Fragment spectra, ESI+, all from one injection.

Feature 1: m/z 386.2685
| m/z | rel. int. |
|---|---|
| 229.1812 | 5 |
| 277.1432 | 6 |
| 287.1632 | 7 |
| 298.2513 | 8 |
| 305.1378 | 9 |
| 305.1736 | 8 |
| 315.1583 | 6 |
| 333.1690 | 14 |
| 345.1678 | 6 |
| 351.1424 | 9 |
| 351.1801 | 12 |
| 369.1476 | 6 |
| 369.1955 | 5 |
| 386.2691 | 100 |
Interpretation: Best ion formula, uncertain: C24H36NO3+. RT 6.5 min.
Peak formulas, by exact mass: 386.2691 = C24H36NO3+ precursor; 298.2513 = C21H32N+; 287.1632 = C18H23O3+; 229.1812 = C16H23N+•

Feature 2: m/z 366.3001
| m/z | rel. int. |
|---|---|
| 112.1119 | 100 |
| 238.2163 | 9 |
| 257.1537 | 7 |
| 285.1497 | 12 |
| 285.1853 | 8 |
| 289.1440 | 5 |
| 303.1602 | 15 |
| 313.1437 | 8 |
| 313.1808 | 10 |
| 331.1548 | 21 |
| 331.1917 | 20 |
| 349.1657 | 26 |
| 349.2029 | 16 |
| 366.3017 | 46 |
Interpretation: Best ion formula, uncertain: C22H40NO3+. RT 7.2 min.

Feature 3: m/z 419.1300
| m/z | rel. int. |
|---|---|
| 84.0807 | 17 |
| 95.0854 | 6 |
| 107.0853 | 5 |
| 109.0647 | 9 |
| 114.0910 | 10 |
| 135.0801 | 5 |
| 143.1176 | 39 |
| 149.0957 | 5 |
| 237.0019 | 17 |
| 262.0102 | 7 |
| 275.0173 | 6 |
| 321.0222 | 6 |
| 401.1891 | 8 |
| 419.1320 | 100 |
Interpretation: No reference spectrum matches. Ranked ion formulas (unconfirmed): C17H19N6O7+ (95% of fragment height). Low-mass fragments fit 143.1176 C7H15N2O+, 135.0801 C9H11O+, 109.0647 C7H9O+, 107.0853 C8H11+, 95.0854 C7H11+, 84.0807 C5H10N+. RT 7.4 min.

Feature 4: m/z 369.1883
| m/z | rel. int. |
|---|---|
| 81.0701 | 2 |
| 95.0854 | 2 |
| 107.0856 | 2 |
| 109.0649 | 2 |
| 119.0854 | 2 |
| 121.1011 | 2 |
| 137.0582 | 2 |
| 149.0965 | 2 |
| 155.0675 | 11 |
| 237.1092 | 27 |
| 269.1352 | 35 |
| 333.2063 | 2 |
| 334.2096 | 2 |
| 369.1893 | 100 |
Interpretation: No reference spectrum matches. Ranked ion formulas (unconfirmed): C17H30NaO7+ (86% of fragment height). Low-mass fragments fit 121.1011 C9H13+, 119.0854 C9H11+, 107.0856 C8H11+, 95.0854 C7H11+, 81.0701 C6H9+. RT 8.4 min.

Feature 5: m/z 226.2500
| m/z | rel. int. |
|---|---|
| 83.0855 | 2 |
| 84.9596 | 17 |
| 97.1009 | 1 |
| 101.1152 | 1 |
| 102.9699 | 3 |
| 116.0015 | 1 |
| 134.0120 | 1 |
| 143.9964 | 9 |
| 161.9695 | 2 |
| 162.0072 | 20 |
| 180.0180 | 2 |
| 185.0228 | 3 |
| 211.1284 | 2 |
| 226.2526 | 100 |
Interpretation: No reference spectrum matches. No confident formula. RT 8.4 min.

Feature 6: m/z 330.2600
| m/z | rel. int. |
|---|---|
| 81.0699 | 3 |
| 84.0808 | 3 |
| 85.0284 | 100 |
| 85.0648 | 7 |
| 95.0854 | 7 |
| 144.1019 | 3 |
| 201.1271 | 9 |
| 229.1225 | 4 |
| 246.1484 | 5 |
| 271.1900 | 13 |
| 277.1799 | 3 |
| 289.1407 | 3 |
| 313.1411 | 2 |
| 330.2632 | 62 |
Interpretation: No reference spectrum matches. No confident formula. Low-mass fragments fit 95.0854 C7H11+, 85.0648 C5H9O+, 85.0284 C4H5O2+. RT 8.5 min.

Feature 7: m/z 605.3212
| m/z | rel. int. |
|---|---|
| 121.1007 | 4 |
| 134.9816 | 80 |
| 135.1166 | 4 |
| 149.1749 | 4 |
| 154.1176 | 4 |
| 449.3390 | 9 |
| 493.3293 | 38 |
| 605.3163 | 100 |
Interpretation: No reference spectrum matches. Ranked ion formulas (unconfirmed): C31H51NaO8P+ (85% of fragment height). Low-mass fragments fit 121.1007 C9H13+. RT 8.7 min.

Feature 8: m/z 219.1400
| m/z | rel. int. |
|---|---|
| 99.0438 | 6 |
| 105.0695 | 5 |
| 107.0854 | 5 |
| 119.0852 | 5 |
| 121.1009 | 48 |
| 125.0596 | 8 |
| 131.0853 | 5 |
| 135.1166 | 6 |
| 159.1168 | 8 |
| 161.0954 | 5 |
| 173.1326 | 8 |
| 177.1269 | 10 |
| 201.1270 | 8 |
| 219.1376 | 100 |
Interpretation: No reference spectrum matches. Ranked ion formulas (unconfirmed): C11H23O2S+ (48% of fragment height). Low-mass fragments fit 173.1326 C13H17+. RT 8.8 min.

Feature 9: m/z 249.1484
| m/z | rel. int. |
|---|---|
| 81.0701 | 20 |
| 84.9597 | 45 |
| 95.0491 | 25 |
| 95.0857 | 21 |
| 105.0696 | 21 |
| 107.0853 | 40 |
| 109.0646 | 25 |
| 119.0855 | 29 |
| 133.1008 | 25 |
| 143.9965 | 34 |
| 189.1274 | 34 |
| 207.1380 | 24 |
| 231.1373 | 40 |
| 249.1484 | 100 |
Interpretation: Likely formula C15H20O3 ([M+H]+, ion C15H21O3+). RT 9.0 min.
Peak formulas, by exact mass: 249.1484 = C15H21O3+ precursor; 231.1373 = C15H19O2+; 207.1380 = C13H19O2+; 189.1274 = C13H17O+; 133.1008 = C10H13+; 119.0855 = C9H11+; 109.0646 = C7H9O+; 107.0853 = C8H11+; 105.0696 = C8H9+; 95.0857 = C7H11+; 95.0491 = C6H7O+; 81.0701 = C6H9+

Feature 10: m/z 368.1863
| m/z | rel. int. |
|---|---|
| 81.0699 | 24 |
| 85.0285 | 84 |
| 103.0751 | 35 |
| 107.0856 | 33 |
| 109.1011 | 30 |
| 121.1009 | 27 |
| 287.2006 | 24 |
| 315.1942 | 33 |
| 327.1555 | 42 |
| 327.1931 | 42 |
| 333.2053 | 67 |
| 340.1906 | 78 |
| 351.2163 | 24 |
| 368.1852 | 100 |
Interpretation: Likely formula C17H31NO4S ([M+Na]+, ion C17H31NNaO4S+). This ion alone may not settle the call. RT 9.5 min.
Peak formulas, by exact mass: 368.1852 = C17H31NNaO4S+ precursor; 340.1906 = C16H31NNaO3S+; 121.1009 = C9H13+; 109.1011 = C8H13+; 107.0856 = C8H11+; 103.0751 = C5H11O2+; 85.0285 = C4H5O2+; 81.0699 = C6H9+

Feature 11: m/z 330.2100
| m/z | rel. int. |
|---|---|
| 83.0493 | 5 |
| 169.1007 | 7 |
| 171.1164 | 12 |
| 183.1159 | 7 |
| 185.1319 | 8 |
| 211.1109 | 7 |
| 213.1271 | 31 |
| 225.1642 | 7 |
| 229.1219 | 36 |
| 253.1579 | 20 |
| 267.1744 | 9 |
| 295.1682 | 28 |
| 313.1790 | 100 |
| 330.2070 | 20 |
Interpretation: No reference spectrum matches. No confident formula. Low-mass fragments fit 83.0493 C5H7O+. RT 9.5 min.

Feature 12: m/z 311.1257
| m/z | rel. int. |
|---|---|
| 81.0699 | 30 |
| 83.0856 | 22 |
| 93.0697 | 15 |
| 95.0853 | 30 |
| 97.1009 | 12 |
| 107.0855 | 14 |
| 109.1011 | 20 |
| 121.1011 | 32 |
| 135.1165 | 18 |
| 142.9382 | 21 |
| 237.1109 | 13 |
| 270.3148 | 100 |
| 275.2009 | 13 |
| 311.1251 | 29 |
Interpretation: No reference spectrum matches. No confident formula. Low-mass fragments fit 135.1165 C10H15+, 121.1011 C9H13+, 109.1011 C8H13+, 107.0855 C8H11+, 97.1009 C7H13+, 95.0853 C7H11+, 93.0697 C7H9+, 83.0856 C6H11+, 81.0699 C6H9+. RT 9.8 min.

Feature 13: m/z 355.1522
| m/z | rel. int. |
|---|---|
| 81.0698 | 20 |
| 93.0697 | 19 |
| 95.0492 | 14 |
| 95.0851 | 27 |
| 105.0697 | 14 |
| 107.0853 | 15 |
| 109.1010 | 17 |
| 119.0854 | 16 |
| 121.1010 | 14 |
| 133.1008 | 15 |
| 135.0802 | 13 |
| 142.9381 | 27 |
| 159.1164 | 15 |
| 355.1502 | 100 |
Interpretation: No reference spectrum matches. No confident formula. Low-mass fragments fit 159.1164 C12H15+, 135.0802 C9H11O+, 133.1008 C10H13+, 121.1010 C9H13+, 119.0854 C9H11+, 109.1010 C8H13+, 107.0853 C8H11+, 105.0697 C8H9+, 95.0851 C7H11+, 95.0492 C6H7O+, 93.0697 C7H9+, 81.0698 C6H9+. RT 10.3 min.

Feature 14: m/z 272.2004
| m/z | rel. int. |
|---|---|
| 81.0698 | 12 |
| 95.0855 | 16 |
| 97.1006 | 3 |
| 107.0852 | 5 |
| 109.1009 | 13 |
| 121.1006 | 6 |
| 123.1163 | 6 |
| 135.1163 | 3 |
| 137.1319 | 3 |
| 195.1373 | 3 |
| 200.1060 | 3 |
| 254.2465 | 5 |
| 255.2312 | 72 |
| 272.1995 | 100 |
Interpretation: The ion is C18H26NO+. RT 10.5 min.

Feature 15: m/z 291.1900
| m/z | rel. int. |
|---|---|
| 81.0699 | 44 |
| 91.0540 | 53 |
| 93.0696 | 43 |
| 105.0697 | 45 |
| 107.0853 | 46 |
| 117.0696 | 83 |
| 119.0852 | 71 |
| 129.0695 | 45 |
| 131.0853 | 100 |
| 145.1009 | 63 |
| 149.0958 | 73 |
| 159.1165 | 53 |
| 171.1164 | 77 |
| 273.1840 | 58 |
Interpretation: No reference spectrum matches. Ranked ion formulas (unconfirmed): C13H27N2O5+ (89% of fragment height). Low-mass fragments fit 171.1164 C13H15+, 159.1165 C12H15+, 145.1009 C11H13+, 131.0853 C10H11+, 129.0695 C10H9+, 119.0852 C9H11+, 117.0696 C9H9+, 107.0853 C8H11+, 105.0697 C8H9+, 93.0696 C7H9+, 91.0540 C7H7+, 81.0699 C6H9+. RT 10.5 min.

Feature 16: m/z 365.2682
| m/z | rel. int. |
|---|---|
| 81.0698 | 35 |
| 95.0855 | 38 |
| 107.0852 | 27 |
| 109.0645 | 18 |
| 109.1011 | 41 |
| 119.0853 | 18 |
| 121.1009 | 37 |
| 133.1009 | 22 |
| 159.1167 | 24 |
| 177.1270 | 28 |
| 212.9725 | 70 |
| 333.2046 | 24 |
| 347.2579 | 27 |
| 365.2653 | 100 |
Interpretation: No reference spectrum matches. No confident formula. Neutral losses: H2O to 347.2579. Low-mass fragments fit 159.1167 C12H15+, 133.1009 C10H13+, 121.1009 C9H13+, 119.0853 C9H11+, 109.1011 C8H13+, 109.0645 C7H9O+, 107.0852 C8H11+, 95.0855 C7H11+, 81.0698 C6H9+. RT 10.6 min.

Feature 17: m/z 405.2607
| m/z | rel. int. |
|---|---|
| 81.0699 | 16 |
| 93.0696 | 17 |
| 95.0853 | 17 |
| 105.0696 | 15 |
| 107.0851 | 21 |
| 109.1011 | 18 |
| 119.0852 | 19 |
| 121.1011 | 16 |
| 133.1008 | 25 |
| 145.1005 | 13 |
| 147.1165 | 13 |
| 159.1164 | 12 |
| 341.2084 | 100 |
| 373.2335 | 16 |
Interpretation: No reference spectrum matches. Ranked ion formulas (unconfirmed): C22H38NaO5+ (100% of fragment height). Neutral losses: CH4O to 373.2335. Low-mass fragments fit 159.1164 C12H15+, 147.1165 C11H15+, 145.1005 C11H13+, 133.1008 C10H13+, 121.1011 C9H13+, 119.0852 C9H11+, 109.1011 C8H13+, 107.0851 C8H11+, 105.0696 C8H9+, 95.0853 C7H11+, 93.0696 C7H9+, 81.0699 C6H9+. RT 10.6 min.

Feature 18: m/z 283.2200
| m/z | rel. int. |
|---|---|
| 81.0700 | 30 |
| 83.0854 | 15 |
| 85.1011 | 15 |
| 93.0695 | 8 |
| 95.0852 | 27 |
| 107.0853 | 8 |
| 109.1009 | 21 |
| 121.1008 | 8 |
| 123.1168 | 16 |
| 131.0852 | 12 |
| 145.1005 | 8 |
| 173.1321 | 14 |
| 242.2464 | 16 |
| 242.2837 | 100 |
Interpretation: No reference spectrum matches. No confident formula. Low-mass fragments fit 123.1168 C9H15+, 121.1008 C9H13+, 109.1009 C8H13+, 107.0853 C8H11+, 95.0852 C7H11+, 93.0695 C7H9+, 85.1011 C6H13+, 83.0854 C6H11+, 81.0700 C6H9+. RT 10.7 min.

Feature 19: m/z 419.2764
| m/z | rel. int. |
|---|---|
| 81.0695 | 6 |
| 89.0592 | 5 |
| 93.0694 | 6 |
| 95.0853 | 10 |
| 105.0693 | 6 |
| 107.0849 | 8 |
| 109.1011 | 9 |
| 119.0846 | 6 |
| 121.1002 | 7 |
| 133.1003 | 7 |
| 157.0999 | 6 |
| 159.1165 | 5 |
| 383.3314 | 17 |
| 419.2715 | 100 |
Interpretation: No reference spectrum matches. No confident formula. Low-mass fragments fit 159.1165 C12H15+, 133.1003 C10H13+, 121.1002 C9H13+, 119.0846 C9H11+, 109.1011 C8H13+, 107.0849 C8H11+, 105.0693 C8H9+, 95.0853 C7H11+, 93.0694 C7H9+, 89.0592 C4H9O2+, 81.0695 C6H9+. RT 10.7 min.

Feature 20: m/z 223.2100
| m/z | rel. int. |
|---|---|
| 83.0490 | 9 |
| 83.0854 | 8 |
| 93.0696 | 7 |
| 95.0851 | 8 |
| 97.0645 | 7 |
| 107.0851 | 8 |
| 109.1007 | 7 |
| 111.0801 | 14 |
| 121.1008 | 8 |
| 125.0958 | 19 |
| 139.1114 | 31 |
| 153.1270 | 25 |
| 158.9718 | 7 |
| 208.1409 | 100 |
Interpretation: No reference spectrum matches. No confident formula. RT 10.7 min.

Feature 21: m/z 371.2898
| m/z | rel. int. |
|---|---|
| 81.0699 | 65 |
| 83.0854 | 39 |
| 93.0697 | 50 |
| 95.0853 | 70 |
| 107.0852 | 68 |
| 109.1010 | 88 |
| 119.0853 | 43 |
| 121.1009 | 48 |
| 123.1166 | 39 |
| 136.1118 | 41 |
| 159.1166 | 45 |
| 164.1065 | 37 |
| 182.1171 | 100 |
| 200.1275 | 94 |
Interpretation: Likely formula C20H35NO4 ([M+NH4]+, ion C20H39N2O4+). Class: Fatty Acyls. A better scan would help confirm this. RT 10.8 min.
Peak formulas, by exact mass: 200.1275 = C10H18NO3+; 182.1171 = C10H16NO2+; 164.1065 = C10H14NO+; 159.1166 = C12H15+; 136.1118 = C9H14N+; 123.1166 = C9H15+; 121.1009 = C9H13+; 119.0853 = C9H11+; 109.1010 = C8H13+; 107.0852 = C8H11+; 95.0853 = C7H11+; 93.0697 = C7H9+; 83.0854 = C6H11+; 81.0699 = C6H9+

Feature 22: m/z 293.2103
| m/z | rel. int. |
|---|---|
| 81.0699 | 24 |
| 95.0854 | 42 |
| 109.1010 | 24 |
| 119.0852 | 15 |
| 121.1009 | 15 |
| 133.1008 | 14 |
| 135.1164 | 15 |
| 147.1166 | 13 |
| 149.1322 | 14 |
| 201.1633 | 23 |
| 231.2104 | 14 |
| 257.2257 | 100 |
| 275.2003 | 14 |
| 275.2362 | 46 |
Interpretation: The ion is C18H29O3+. A better scan would help confirm this. RT 10.8 min.
Peak formulas, by exact mass: 275.2003 = C18H27O2+; 231.2104 = C17H27+; 201.1633 = C15H21+; 149.1322 = C11H17+; 147.1166 = C11H15+; 135.1164 = C10H15+; 133.1008 = C10H13+; 121.1009 = C9H13+; 119.0852 = C9H11+; 109.1010 = C8H13+; 95.0854 = C7H11+; 81.0699 = C6H9+

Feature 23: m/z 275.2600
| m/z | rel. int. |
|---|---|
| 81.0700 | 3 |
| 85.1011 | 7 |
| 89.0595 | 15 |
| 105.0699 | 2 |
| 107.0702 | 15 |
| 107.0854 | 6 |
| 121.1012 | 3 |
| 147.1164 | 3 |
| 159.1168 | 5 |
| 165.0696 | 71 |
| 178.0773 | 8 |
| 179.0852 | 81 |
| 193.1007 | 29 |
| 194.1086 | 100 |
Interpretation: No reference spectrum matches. No confident formula. Low-mass fragments fit 107.0702 C4H11O3+, 85.1011 C6H13+. RT 10.9 min.

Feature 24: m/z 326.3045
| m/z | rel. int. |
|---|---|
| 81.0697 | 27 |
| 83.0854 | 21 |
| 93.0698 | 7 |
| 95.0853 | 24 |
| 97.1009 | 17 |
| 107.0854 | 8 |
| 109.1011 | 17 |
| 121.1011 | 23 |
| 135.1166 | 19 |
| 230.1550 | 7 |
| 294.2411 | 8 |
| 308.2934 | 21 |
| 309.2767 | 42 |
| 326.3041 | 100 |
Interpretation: The ion is C20H40NO2+. Class: Organonitrogen compounds. RT 11.0 min.
Peak formulas, by exact mass: 326.3041 = C20H40NO2+ precursor; 308.2934 = C20H38NO+; 135.1166 = C10H15+; 121.1011 = C9H13+; 109.1011 = C8H13+; 107.0854 = C8H11+; 97.1009 = C7H13+; 95.0853 = C7H11+; 93.0698 = C7H9+; 83.0854 = C6H11+; 81.0697 = C6H9+

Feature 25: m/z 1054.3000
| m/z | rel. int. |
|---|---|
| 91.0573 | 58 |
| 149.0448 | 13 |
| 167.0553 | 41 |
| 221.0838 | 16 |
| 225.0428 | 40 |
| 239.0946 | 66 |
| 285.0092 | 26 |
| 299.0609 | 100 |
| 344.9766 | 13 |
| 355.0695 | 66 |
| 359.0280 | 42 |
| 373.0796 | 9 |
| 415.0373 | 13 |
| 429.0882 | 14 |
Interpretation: Likely siloxane background ion. RT 11.2 min.

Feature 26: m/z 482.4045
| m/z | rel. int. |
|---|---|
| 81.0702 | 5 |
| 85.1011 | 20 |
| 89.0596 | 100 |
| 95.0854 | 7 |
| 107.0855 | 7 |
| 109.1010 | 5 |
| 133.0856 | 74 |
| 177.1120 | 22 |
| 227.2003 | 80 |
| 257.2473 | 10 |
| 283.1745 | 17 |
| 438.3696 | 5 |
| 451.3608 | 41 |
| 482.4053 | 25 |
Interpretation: Best ion formula, uncertain: C25H56NO7+. The call may need more than this one scan. RT 11.4 min.
Possible structures for C25H52O7 [M+NH4]+ (probability): CCCCCCCCCCCCCOCCOCCOCCOCCOCCOCCO (16%); CCCCCCCCCCCC(C)OCCOCCOCCOCCOCCOCCO (in silico) (3%); none of these (81%)
Peak formulas, by exact mass: 482.4053 = C25H56NO7+ precursor; 451.3608 = C24H51O7+; 283.1745 = C12H27O7+; 257.2473 = C16H33O2+; 227.2003 = C14H27O2+; 109.1010 = C8H13+; 107.0855 = C8H11+; 95.0854 = C7H11+; 85.1011 = C6H13+; 81.0702 = C6H9+

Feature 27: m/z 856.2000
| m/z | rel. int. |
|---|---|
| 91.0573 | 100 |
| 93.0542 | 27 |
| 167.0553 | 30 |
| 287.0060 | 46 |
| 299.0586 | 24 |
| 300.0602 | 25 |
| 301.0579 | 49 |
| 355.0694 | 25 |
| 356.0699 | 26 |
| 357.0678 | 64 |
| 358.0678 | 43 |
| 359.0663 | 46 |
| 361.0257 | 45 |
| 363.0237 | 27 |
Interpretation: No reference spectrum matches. No confident formula. Low-mass fragments fit 93.0542 C3H9O3+. RT 11.6 min.

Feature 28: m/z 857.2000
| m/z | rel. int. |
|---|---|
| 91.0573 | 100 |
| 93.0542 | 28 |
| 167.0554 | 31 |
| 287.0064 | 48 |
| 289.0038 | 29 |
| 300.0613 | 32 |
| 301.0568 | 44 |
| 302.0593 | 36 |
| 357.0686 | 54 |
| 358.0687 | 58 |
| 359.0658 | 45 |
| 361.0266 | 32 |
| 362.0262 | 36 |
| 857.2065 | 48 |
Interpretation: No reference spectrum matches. No confident formula. Low-mass fragments fit 93.0542 C3H9O3+. RT 11.6 min.

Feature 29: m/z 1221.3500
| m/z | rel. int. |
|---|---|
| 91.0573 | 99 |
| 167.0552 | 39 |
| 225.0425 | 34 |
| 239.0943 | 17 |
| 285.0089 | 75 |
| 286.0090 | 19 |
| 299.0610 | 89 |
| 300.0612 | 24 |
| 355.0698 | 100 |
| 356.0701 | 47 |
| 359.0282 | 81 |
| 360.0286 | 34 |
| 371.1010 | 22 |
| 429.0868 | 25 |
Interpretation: Likely siloxane background ion. RT 11.7 min.
